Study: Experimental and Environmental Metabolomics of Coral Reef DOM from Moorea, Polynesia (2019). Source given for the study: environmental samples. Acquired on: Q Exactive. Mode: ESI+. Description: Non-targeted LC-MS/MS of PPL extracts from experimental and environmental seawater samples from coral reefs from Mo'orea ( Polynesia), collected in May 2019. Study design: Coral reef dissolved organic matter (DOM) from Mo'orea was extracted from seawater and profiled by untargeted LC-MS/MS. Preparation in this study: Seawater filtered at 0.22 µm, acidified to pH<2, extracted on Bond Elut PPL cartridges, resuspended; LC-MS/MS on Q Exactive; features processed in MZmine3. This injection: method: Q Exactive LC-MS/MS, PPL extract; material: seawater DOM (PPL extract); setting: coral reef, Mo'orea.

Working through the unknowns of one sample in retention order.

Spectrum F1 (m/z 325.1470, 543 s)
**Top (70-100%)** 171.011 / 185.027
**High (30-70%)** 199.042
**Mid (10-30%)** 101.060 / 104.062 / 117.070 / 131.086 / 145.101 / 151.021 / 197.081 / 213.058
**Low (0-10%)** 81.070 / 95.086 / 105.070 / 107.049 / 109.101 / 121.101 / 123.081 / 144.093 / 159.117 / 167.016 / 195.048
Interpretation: Fragments with one fitting formula: 145.101 C11H13+, 131.086 C10H11+, 101.060 C5H9O2+. Ranked ion formulas (unconfirmed): C17H25O4S+ 0.87. If right, neutral C17H24O4S, [M+H]+.

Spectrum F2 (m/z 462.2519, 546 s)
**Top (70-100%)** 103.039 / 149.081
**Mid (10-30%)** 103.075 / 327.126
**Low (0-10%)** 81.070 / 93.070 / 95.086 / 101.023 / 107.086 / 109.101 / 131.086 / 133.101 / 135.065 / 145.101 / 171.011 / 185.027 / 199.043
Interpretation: Fragments with one fitting formula: 149.081 C6H13O4+, 103.075 C5H11O2+, 103.039 C4H7O3+. Ranked ion formulas (unconfirmed): C22H40NO7S+ 0.36.

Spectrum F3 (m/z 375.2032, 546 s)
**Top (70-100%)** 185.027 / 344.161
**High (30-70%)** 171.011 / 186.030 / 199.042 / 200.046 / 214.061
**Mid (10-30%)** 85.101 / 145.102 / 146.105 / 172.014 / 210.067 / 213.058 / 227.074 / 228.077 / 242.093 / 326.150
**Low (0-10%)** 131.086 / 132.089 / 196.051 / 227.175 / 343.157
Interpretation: Precursor loses CH5N to 344.161. Composition C18H32NO5S+; not identified further. The selected precursor is its M+1 isotope peak.

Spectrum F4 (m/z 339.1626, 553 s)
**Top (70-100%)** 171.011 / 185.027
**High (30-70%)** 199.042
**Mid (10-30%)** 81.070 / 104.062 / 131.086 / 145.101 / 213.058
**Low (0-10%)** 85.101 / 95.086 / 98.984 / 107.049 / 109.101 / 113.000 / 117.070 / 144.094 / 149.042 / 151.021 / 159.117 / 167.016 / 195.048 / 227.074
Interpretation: Tentative composition C18H27O4S+. May be an in-source fragment.

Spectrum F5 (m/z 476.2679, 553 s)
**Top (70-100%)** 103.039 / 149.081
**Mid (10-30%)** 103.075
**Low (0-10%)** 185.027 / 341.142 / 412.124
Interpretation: Fragments with one fitting formula: 149.081 C6H13O4+, 103.075 C5H11O2+, 103.039 C4H7O3+. Ranked ion formulas (unconfirmed): C23H42NO7S+ 0.82.

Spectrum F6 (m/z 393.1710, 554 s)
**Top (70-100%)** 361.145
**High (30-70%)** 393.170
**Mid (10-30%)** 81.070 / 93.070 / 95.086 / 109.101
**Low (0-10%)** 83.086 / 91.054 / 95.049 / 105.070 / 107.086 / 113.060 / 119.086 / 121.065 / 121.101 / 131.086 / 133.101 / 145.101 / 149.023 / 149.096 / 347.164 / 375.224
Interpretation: Precursor loses CH4O to 361.145. Likely formula C19H30O5S ([M+Na]+, ion C19H30NaO5S+). This ion alone may not settle the call.

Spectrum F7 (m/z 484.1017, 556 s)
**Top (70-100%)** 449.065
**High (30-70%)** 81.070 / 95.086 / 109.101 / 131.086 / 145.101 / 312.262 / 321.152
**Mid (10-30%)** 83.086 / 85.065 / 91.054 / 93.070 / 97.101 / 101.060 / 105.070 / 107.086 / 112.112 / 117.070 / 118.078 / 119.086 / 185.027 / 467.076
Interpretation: Precursor loses NH3 to 467.076, H2O + NH3 to 449.065. Fragments with one fitting formula: 131.086 C10H11+, 95.086 C7H11+, 81.070 C6H9+. Ranked ion formulas (unconfirmed): C27H23BrN3O+ 0.32.

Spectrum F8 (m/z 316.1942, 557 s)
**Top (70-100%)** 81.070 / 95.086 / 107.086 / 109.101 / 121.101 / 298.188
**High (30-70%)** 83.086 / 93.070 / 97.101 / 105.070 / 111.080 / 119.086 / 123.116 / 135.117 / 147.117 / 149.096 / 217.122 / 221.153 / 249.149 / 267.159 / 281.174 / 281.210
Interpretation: Tentative composition C16H30NO3S+.

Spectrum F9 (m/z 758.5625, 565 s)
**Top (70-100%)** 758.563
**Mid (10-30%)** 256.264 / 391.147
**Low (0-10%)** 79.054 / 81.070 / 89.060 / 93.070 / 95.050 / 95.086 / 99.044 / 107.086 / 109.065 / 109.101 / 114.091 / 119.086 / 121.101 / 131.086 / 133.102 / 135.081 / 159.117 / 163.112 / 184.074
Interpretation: Fragments with one fitting formula: 114.091 C6H12NO+, 95.086 C7H11+, 89.060 C4H9O2+. Possible markers: 89.060 (polyethylene glycol unit).

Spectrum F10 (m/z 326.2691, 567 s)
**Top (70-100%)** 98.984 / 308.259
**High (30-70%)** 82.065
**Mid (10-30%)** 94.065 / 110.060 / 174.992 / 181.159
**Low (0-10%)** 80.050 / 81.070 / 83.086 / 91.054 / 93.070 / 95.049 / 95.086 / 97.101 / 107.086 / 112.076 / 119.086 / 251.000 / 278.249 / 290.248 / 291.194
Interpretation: Precursor loses H2O to 308.259. Likely formula C19H35NO3 ([M+H]+, ion C19H36NO3+).

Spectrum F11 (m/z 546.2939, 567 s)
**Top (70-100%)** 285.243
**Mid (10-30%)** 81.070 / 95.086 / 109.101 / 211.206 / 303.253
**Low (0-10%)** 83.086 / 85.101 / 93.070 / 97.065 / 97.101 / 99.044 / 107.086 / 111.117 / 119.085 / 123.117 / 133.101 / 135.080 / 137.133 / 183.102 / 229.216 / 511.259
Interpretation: A weak lead: SQMG 14:0, C23H44O11S, [M+NH4]+.

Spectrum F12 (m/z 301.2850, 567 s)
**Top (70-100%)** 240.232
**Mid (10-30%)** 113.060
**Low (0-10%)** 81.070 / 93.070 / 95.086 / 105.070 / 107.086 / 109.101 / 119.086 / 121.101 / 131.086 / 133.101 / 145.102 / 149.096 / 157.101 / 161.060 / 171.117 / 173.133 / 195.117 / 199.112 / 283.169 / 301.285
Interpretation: Likely formula C17H36N2O2 ([M+H]+, ion C17H37N2O2+).
Possible structures for C17H36N2O2 [M+H]+ (probability): lauramidopropyl dimethylamine oxide, CCCCCCCCCCCC(=O)NCCC[N+](C)(C)[O-], p=0.27 | none of these, p=0.73

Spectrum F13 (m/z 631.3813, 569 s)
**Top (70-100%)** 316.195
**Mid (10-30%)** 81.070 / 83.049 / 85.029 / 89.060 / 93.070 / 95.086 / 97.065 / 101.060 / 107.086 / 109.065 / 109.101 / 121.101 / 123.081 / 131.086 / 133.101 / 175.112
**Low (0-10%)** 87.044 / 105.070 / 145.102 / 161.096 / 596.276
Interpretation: The ion at 316.195 would be the monomer if this is a proton-bound dimer. Fragments with one fitting formula: 109.101 C8H13+, 101.060 C5H9O2+, 95.086 C7H11+. Ranked ion formulas (unconfirmed): C32H59N2O6S2+ 0.09.

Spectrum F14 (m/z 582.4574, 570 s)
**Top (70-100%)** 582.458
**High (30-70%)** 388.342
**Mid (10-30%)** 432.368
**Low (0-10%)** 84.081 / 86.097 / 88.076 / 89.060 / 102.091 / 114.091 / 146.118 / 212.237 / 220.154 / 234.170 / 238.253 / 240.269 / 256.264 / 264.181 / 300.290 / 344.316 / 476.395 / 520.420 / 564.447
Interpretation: Tentative composition C30H64NO9+.
Possible structures for C30H63NO9 [M+H]+ (probability): CCCCCCCCCCCCN(CCOCCOCCOCCO)CCOCCOCCOCCOCCO (in silico), p=0.22 | none of these, p=0.78

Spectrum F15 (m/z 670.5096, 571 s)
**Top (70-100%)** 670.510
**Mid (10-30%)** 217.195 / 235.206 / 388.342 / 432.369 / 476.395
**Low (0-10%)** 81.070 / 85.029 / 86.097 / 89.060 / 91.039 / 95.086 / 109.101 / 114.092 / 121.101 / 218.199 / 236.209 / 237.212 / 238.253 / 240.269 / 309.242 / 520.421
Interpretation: Fragments with one fitting formula: 114.092 C6H12NO+, 95.086 C7H11+, 81.070 C6H9+. Ranked ion formulas (unconfirmed): C34H72NO11+ 0.21.

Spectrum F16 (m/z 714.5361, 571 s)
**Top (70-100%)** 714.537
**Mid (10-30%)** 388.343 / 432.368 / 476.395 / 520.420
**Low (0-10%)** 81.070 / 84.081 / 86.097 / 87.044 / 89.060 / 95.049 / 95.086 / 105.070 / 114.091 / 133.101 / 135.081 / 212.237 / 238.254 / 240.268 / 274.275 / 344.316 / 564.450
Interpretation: Tentative composition C36H76NO12+.
Possible structures for C36H75NO12 [M+H]+ (probability): CCCCCCCCCCCCN(CCOCCOCCOCCOCCOCCO)CCOCCOCCOCCOCCOCCO (in silico), p=0.16 | none of these, p=0.84

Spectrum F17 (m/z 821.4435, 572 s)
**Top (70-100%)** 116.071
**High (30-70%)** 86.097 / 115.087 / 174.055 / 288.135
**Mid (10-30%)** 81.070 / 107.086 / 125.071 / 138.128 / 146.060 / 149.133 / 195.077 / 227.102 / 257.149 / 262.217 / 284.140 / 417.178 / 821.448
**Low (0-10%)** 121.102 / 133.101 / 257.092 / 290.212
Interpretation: Fragments with one fitting formula: 116.071 C5H10NO2+, 115.087 C5H11N2O+, 86.097 C5H12N+. Possible markers: 86.097 (leucine or isoleucine immonium).

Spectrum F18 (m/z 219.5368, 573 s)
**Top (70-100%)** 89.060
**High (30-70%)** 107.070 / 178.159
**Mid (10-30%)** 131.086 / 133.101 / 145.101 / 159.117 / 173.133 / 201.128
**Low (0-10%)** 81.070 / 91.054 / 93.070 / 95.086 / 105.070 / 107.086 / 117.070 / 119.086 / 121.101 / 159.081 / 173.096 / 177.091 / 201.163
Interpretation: Not annotated.

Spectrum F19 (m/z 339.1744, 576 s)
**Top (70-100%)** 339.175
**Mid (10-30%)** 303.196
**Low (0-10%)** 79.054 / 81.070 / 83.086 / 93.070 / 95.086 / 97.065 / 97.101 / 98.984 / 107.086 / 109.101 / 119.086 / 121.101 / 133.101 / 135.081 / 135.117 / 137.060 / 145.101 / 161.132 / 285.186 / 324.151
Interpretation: Fragments with one fitting formula: 137.060 C8H9O2+, 95.086 C7H11+, 81.070 C6H9+.

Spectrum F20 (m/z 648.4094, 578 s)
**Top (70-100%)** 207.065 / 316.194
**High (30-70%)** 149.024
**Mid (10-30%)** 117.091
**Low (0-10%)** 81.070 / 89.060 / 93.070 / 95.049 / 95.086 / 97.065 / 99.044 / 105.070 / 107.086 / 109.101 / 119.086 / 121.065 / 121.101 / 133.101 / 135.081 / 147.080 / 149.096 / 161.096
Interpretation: Fragments with one fitting formula: 117.091 C6H13O2+, 95.086 C7H11+, 81.070 C6H9+.

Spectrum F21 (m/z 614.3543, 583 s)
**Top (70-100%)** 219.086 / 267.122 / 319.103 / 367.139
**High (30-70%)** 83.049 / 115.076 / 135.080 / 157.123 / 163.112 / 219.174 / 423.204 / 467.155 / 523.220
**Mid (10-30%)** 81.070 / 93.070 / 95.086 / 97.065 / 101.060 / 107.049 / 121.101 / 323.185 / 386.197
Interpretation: Tentative composition C26H57NNaO11S+. This ion alone may not settle the call.

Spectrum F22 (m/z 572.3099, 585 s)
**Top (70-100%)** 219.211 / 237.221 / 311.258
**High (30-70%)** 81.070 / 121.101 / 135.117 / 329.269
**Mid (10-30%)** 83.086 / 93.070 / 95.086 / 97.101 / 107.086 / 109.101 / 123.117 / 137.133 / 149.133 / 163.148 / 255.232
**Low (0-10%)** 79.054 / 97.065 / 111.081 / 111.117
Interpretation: Likely the lipid SQMG 16:1 (C25H46O11S, [M+NH4]+).
